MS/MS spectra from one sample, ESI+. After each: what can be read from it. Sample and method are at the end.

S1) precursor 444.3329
mz 427.307 intens 10 C24H43O6+
mz 315.181 intens 100 C16H27O6+ from *c1ccc(OCCOCCOCCOCCOCCO)cc1
mz 277.217 intens 31
mz 271.155 intens 7 C14H23O5+
mz 233.191 intens 19 C16H25O+ from *CCOc1ccc(C(C)(C)CC(C)(C)C)cc1
mz 227.129 intens 7 C12H19O4+
mz 209.118 intens 24 C12H17O3+
mz 177.113 intens 11
mz 165.092 intens 48 C10H13O2+
mz 147.081 intens 6 C10H11O+
mz 133.086 intens 52
mz 121.065 intens 34 C8H9O+
[M+NH4]+ of C24H42O6, probably CC(C)(C)CC(C)(C)c1ccc(OCCOCCOCCOCCOCCO)cc1. Class: Benzene and substituted derivatives. Eluted at 368 s.
Ranked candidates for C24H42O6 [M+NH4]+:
- CC(C)(C)CC(C)(C)c1ccc(OCCOCCOCCOCCOCCO)cc1 (71%)
- CCCCCC(C)(C)c1ccc(OCCOCCOCCOCCOCCO)cc1 (4%)
- none of these (25%)

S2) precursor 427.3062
mz 315.181 intens 49 C16H27O6+
mz 277.217 intens 52 C18H29O2+
mz 271.155 intens 8 C14H23O5+
mz 233.191 intens 45 C16H25O+
mz 227.129 intens 8 C12H19O4+
mz 209.118 intens 32 C12H17O3+
mz 177.113 intens 12
mz 165.092 intens 96 C10H13O2+
mz 147.081 intens 18 C10H11O+
mz 133.086 intens 84
mz 121.065 intens 100 C8H9O+
[M+H]+ of C24H42O6; best candidate, uncertain: CC(C)(C)CC(C)(C)c1ccc(OCCOCCOCCOCCOCCO)cc1. Eluted at 371 s.
Ranked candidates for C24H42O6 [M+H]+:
- CC(C)(C)CC(C)(C)c1ccc(OCCOCCOCCOCCOCCO)cc1 (69%)
- CCCCCC(C)(C)c1ccc(OCCOCCOCCOCCOCCO)cc1 (4%)
- none of these (27%)

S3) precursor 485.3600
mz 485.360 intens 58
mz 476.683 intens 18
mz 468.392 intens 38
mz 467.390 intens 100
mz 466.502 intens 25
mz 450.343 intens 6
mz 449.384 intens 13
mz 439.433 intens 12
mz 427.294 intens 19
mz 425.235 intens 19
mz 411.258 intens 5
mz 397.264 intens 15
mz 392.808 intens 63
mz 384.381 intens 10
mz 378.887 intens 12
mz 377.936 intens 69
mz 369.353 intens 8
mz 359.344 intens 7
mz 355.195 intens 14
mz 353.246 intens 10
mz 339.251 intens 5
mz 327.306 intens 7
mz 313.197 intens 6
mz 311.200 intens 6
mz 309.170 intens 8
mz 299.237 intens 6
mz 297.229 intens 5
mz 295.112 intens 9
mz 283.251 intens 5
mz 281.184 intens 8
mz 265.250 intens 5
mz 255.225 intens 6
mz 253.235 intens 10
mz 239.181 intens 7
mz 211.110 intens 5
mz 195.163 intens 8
Best ion formula, uncertain: C26H49N2O6+. Another ion of the same compound would help confirm this. Much of the strong signal is not assigned to this ion. Eluted at 375 s.

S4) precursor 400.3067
mz 311.295 intens 5 C20H39O2+
mz 277.217 intens 9
mz 271.155 intens 100 C14H23O5+ from *c1ccc(OCCOCCOCCOCCO)cc1
mz 233.191 intens 6
mz 227.130 intens 5
mz 209.118 intens 14 C12H17O3+
mz 200.077 intens 5
mz 199.073 intens 12
mz 183.102 intens 5 C10H15O3+
mz 177.113 intens 4
mz 165.091 intens 47 C10H13O2+
mz 133.087 intens 23
mz 121.065 intens 28 C8H9O+
[M+NH4]+ of C22H38O5, probably Triton X-45(n=4), CC(C)(C)CC(C)(C)c1ccc(OCCOCCOCCOCCO)cc1. Eluted at 376 s.
Ranked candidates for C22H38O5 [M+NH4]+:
- Triton X-45(n=4), CC(C)(C)CC(C)(C)c1ccc(OCCOCCOCCOCCO)cc1 (73%)
- CCCCCC(C)(C)c1ccc(OCCOCCOCCOCCO)cc1 (4%)
- none of these (23%)

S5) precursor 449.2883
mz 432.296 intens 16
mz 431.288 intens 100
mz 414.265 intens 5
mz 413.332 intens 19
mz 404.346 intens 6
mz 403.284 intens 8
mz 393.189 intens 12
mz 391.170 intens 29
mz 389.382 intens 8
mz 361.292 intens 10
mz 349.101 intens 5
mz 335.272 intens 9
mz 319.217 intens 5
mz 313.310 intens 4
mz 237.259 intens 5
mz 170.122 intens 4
Composition C24H42NaO6+; not identified further. Another ion of the same compound would help confirm this. Eluted at 378 s.

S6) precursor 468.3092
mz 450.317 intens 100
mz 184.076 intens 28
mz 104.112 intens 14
Composition C22H47NO7P+; not identified further. Much of the strong signal is not assigned to this ion. Eluted at 379 s.

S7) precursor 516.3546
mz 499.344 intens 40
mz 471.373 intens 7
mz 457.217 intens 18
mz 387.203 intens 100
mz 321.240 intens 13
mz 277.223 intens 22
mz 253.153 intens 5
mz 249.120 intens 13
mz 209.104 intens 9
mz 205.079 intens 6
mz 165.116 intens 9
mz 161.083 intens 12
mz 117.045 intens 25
Composition C27H50NO8+; not identified further. This scan alone may not settle the call. Eluted at 383 s.

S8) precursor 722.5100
mz 722.511 intens 4 C37H72NO12+ precursor
mz 335.260 intens 8 C21H35O3+
mz 317.248 intens 4 C21H33O2+
mz 291.233 intens 77 C19H31O2+
mz 273.222 intens 9 C19H29O+
mz 247.206 intens 41 C17H27O+
mz 221.140 intens 4 C10H21O5+
mz 211.134 intens 4 C12H19O3+
mz 209.118 intens 7 C12H17O3+
mz 191.107 intens 6 C12H15O2+
mz 177.113 intens 28 C8H17O4+
mz 175.097 intens 7 C8H15O4+
mz 165.092 intens 16 C10H13O2+
mz 149.096 intens 6 C10H13O+
mz 147.081 intens 11 C10H11O+
mz 133.086 intens 100 C6H13O3+
mz 131.071 intens 10 C6H11O3+
mz 121.065 intens 10 C8H9O+
[M+NH4]+ of C37H68O12; a weak lead is CCCCCCCCCc1ccc(OCCOCCOCCOCCOCCOCCOCCOCCOCCOCCOCCO)cc1 or something close to it. Eluted at 384 s.
Ranked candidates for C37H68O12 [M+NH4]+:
- CCCCCCCCCc1ccc(OCCOCCOCCOCCOCCOCCOCCOCCOCCOCCOCCO)cc1 (39%)
- CCCCCCC(C)(C)c1ccc(OCCOCCOCCOCCOCCOCCOCCOCCOCCOCCOCCO)cc1 (5%)
- CCC(C)CCC(CC)c1ccc(OCCOCCOCCOCCOCCOCCOCCOCCOCCOCCOCCO)cc1 (5%)
- CCCCCC(C)(CC)c1ccc(OCCOCCOCCOCCOCCOCCOCCOCCOCCOCCOCCO)cc1 (4%)
- none of these (47%)

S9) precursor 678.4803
mz 335.260 intens 4 C21H35O3+
mz 291.233 intens 87 C19H31O2+
mz 273.222 intens 8 C19H29O+
mz 247.207 intens 58 C17H27O+
mz 209.118 intens 9 C12H17O3+
mz 193.123 intens 4 C12H17O2+
mz 191.107 intens 6 C12H15O2+
mz 177.113 intens 23 C8H17O4+
mz 175.097 intens 5 C8H15O4+
mz 165.092 intens 23 C10H13O2+
mz 163.112 intens 4 C11H15O+
mz 149.096 intens 7 C10H13O+
mz 147.081 intens 14 C10H11O+
mz 133.086 intens 100 C6H13O3+
mz 131.071 intens 8 C6H11O3+
mz 121.065 intens 19 C8H9O+
[M+NH4]+ of C35H64O11; a weak lead is CCCCCCCCCc1ccc(OCCOCCOCCOCCOCCOCCOCCOCCOCCOCCO)cc1 or something close to it. Eluted at 386 s.
Ranked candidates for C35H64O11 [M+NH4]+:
- CCCCCCCCCc1ccc(OCCOCCOCCOCCOCCOCCOCCOCCOCCOCCO)cc1 (34%)
- CC(C)CC(C)CC(C)c1ccc(OCCOCCOCCOCCOCCOCCOCCOCCOCCOCCO)cc1 (6%)
- CCC(C)CCC(CC)c1ccc(OCCOCCOCCOCCOCCOCCOCCOCCOCCOCCO)cc1 (6%)
- CCCCCCC(C)(C)c1ccc(OCCOCCOCCOCCOCCOCCOCCOCCOCCOCCO)cc1 (4%)
- CC(C)CCCCCCc1ccc(OCCOCCOCCOCCOCCOCCOCCOCCOCCOCCO)cc1 (3%)
- none of these (47%)

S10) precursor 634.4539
mz 335.260 intens 6 C21H35O3+
mz 291.233 intens 86 C19H31O2+
mz 289.253 intens 4 C20H33O+
mz 273.222 intens 8 C19H29O+
mz 247.207 intens 57 C17H27O+
mz 209.118 intens 12 C12H17O3+
mz 191.107 intens 5 C12H15O2+
mz 177.113 intens 23 C8H17O4+
mz 165.092 intens 28 C10H13O2+
mz 163.113 intens 5 C11H15O+
mz 149.097 intens 7 C10H13O+
mz 147.081 intens 15 C10H11O+
mz 133.086 intens 100 C6H13O3+
mz 131.071 intens 7 C6H11O3+
mz 121.065 intens 22 C8H9O+
[M+NH4]+ of C33H60O10; best candidate, uncertain: Nonoxynol-9, CCCCCCCCCc1ccc(OCCOCCOCCOCCOCCOCCOCCOCCOCCO)cc1. Eluted at 390 s.
Ranked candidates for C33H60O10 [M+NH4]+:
- Nonoxynol-9, CCCCCCCCCc1ccc(OCCOCCOCCOCCOCCOCCOCCOCCOCCO)cc1 (52%)
- CCC(C)CCC(CC)c1ccc(OCCOCCOCCOCCOCCOCCOCCOCCOCCO)cc1 (7%)
- CCC(C)CC(C)(CC)c1ccc(OCCOCCOCCOCCOCCOCCOCCOCCOCCO)cc1 (6%)
- CCCCCCC(C)(C)c1ccc(OCCOCCOCCOCCOCCOCCOCCOCCOCCO)cc1 (5%)
- none of these (30%)

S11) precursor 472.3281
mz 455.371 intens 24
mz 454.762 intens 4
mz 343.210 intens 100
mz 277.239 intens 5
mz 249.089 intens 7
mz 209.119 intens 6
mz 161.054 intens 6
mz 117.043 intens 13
Composition C25H46NO7+; not identified further. This scan alone may not settle the call. Eluted at 392 s.

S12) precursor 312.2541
mz 312.259 intens 9
mz 183.102 intens 100 C10H15O3+ from *c1ccc(OCCOCCO)cc1
mz 165.091 intens 15 C10H13O2+
mz 121.065 intens 38 C8H9O+
mz 109.102 intens 6 C8H13+
mz 95.049 intens 6 C6H7O+
[M+NH4]+ of C18H30O3, probably NP-40, CC(C)(C)CC(C)(C)c1ccc(OCCOCCO)cc1. Eluted at 392 s.
Ranked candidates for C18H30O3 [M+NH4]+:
- NP-40, CC(C)(C)CC(C)(C)c1ccc(OCCOCCO)cc1 (75%)
- none of these (25%)

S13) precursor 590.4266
mz 531.250 intens 100
mz 291.233 intens 48 C19H31O2+
mz 247.206 intens 32 C17H27O+
mz 209.118 intens 8 C12H17O3+
mz 177.113 intens 13
mz 165.091 intens 21 C10H13O2+
mz 147.081 intens 7 C10H11O+
mz 146.982 intens 9
mz 133.086 intens 53
mz 121.065 intens 15 C8H9O+
mz 104.107 intens 39
Composition C31H60NO9+; not identified further. Class: Phenol ethers. Eluted at 395 s.

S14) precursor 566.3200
mz 566.324 intens 19 C28H50NNaO7P+ precursor
mz 507.250 intens 100 C25H41NaO7P+
mz 383.257 intens 26
mz 361.275 intens 16 C23H37O3+
mz 146.982 intens 57 C2H5NaO4P+
mz 104.107 intens 4 C5H14NO+
Probably LPC 20:4, C28H50NO7P, as [M+Na]+. Eluted at 395 s.

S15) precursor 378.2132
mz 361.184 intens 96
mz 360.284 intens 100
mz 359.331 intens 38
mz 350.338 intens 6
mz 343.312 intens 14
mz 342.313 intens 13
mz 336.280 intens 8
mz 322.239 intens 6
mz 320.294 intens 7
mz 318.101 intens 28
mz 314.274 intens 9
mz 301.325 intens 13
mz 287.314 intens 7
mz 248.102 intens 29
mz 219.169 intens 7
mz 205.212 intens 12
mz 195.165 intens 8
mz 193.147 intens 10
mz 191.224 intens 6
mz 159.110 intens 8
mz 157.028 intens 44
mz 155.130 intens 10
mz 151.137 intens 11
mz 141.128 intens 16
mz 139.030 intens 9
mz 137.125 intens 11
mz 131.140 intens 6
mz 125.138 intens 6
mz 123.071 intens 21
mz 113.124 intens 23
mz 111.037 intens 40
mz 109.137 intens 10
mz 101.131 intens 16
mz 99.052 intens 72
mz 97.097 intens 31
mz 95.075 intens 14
By mass alone: 155.130 C7H15N4+, 141.128 C9H17O+. Eluted at 401 s.

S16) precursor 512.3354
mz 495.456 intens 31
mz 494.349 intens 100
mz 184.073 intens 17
Best ion formula, uncertain: C24H51NO8P+. Much of the strong signal is not assigned to this ion. Eluted at 402 s.

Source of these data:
Instrument: LTQ Velos ETD
Run type: pooled QC
Method: LC-MS/MS lipidomics positive mode
Data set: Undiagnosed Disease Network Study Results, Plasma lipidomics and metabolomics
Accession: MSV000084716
